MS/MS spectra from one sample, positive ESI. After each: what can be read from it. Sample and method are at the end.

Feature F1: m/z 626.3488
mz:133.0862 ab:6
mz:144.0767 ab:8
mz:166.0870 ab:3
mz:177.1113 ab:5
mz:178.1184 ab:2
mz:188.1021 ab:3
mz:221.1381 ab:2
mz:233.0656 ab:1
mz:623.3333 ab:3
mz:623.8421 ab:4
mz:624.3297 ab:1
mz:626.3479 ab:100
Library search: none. Candidate ion formulas, none certain: C30H53NNaO11+, score 0.16. RT 280 s.

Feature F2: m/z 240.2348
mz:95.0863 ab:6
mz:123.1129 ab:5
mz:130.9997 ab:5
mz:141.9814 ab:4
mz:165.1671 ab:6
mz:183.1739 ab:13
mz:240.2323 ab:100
Ion formula probably C15H30NO+. A better scan would help confirm this. RT 364 s.

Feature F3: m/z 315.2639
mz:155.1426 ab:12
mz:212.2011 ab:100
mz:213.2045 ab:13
Tentatively 2-[3-(decanoylamino)propyl-dimethylazaniumyl]acetate, CCCCCCCCCC(=O)NCCC[N+](C)(C)CC(=O)[O-] (C17H34N2O3, [M+H]+). RT 315 s.
Possible structures for C17H34N2O3 [M+H]+ (probability): 0.54 2-[3-(decanoylamino)propyl-dimethylazaniumyl]acetate, CCCCCCCCCC(=O)NCCC[N+](C)(C)CC(=O)[O-]; 0.46 something else
Fragment ions: 212.2011 C13H26NO+ (C4H9NO2 lost); 155.1426 C10H19O+ (C7H16N2O2 lost)

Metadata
Study organism: Homo sapiens
MS platform: maXis
Preparation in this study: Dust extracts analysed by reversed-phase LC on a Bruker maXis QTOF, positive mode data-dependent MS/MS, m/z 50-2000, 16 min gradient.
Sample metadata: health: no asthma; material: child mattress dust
Dataset: Mattress Dust
